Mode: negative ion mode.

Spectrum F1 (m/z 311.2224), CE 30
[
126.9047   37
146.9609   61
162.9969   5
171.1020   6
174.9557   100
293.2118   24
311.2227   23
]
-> Tentative composition C18H31O4-. This scan alone may not settle the call. Some main peaks are unassigned, so the spectrum may be mixed. The spectrum may be mixed. Retention time: 0.5 min.

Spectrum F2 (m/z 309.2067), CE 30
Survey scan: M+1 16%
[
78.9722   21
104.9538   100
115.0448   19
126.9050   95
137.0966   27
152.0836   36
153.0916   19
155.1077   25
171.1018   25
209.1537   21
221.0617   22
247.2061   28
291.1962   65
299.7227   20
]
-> Tentative composition C18H29O4-. Retention time: 0.5 min.

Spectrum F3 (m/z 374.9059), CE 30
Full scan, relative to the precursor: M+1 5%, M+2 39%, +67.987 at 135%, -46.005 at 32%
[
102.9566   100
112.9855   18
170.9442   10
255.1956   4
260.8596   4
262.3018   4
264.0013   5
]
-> Reads as salt cluster ion (C5H5O10ClNa5-). Retention time: 0.5 min.

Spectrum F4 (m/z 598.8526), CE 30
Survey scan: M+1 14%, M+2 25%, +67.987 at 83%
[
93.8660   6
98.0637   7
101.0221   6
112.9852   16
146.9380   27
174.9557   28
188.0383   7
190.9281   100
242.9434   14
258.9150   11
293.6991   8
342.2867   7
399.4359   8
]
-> Reads as inorganic or metal-containing ion. Retention time: 0.5 min.

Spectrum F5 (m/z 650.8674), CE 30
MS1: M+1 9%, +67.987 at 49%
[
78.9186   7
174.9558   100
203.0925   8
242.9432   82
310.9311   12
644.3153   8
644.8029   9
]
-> Reads as inorganic or metal-containing ion. This scan alone may not settle the call. Retention time: 0.5 min.

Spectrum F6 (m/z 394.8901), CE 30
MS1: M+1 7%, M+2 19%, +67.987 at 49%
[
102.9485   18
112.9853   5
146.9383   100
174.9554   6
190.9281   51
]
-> Reads as inorganic or metal-containing ion. Retention time: 0.5 min.

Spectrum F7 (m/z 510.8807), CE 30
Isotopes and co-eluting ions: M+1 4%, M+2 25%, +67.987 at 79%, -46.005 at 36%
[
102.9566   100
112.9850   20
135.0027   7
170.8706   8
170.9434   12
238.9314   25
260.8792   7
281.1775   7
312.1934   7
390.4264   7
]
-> Reads as inorganic or metal-containing ion. Retention time: 0.5 min.

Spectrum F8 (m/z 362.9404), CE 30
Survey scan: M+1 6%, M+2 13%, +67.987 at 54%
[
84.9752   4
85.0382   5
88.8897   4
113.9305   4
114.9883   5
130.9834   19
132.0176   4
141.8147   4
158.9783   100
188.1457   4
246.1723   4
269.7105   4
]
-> Reads as inorganic or metal-containing ion. This scan alone may not settle the call. Retention time: 0.5 min.

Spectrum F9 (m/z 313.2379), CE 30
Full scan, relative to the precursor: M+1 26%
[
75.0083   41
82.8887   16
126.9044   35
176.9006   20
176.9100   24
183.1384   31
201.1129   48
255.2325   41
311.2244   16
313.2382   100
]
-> C18H33O4-; most likely C18H34O4 as [M-H]-. No structure assigned. Retention time: 0.5 min.
Annotated peaks: 313.2382 C18H33O4- (precursor); 255.2325 C16H31O2- (C2H2O2 lost); 201.1129 C10H17O4-; 183.1384 C11H19O2-; 75.0083 C2H3O3-

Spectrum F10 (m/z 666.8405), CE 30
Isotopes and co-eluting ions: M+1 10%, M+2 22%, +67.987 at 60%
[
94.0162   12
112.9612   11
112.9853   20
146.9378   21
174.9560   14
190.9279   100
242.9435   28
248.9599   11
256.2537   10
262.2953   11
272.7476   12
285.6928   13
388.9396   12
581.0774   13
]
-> Reads as inorganic or metal-containing ion. Retention time: 0.5 min.

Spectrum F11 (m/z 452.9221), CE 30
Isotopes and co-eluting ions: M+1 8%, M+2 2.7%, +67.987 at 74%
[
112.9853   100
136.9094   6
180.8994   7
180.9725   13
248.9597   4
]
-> Reads as inorganic or metal-containing ion. Retention time: 0.5 min.

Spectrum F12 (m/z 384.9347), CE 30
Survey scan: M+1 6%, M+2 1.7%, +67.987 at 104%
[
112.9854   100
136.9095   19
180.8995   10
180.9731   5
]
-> Reads as salt cluster ion (C6O6F9Na2-). Retention time: 0.5 min.

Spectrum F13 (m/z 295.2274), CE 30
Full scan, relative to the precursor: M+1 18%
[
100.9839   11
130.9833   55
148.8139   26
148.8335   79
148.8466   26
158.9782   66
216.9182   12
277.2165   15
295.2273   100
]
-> Reads as inorganic or metal-containing ion. Retention time: 0.5 min.

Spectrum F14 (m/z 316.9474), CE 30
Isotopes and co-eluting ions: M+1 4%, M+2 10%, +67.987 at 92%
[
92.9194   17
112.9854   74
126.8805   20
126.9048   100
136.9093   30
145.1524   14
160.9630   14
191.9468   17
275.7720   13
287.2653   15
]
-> Reads as inorganic or metal-containing ion. Retention time: 0.5 min.

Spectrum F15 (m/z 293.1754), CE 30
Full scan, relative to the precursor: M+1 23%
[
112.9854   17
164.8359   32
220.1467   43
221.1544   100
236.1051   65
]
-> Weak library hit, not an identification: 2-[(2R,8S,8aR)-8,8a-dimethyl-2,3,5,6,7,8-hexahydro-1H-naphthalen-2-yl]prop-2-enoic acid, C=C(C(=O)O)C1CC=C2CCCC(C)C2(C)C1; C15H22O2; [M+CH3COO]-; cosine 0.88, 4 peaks. Formula candidates: C17H25O4- (score 0.71, explains 62%). Retention time: 0.5 min.

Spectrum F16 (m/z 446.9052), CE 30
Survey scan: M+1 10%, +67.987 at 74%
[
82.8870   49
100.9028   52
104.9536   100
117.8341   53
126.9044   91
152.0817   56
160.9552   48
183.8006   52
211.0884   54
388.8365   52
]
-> Reads as inorganic or metal-containing ion. Retention time: 0.5 min.

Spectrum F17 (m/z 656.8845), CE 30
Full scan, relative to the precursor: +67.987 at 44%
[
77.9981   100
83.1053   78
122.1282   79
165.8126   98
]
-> Reads as inorganic or metal-containing ion. This scan alone may not settle the call. Retention time: 0.6 min.

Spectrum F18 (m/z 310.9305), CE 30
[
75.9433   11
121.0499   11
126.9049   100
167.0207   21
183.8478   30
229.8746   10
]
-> Reads as inorganic or metal-containing ion. The spectrum may be mixed. Retention time: 0.6 min.

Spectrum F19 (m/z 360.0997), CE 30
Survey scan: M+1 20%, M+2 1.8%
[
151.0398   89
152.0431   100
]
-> The ion is C15H19O10-. The selected precursor is its M+1 isotope peak. Retention time: 0.7 min.

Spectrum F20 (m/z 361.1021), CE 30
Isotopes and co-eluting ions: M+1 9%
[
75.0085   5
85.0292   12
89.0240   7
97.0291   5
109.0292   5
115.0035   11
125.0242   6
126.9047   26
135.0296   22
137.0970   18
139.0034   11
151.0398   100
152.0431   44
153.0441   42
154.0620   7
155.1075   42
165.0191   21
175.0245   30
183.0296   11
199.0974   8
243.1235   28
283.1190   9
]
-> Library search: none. No confident formula. Retention time: 0.7 min.

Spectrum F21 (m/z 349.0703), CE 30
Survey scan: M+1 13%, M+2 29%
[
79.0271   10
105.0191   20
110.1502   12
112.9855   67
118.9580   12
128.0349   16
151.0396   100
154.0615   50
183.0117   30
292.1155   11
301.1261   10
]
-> Tentative composition C14H18ClO8-. This scan alone may not settle the call. Some main peaks are unassigned, so the spectrum may be mixed. Retention time: 0.7 min.

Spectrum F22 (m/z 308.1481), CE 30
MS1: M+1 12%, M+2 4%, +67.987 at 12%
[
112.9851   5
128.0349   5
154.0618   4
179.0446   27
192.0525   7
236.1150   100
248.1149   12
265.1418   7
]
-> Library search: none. No confident formula. Retention time: 0.8 min.

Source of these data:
Species: Helicoverpa armigera
Acquired on: Thermo Fusion Tribrid Orbitrap
Study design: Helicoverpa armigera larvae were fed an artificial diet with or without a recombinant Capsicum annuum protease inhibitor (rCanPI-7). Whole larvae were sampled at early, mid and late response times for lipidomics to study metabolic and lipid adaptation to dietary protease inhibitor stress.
This injection: medium: artificial diet; material: whole larvae; treatment: artificial diet (control); time: early response (0.5-6 h); method: negative mode
Data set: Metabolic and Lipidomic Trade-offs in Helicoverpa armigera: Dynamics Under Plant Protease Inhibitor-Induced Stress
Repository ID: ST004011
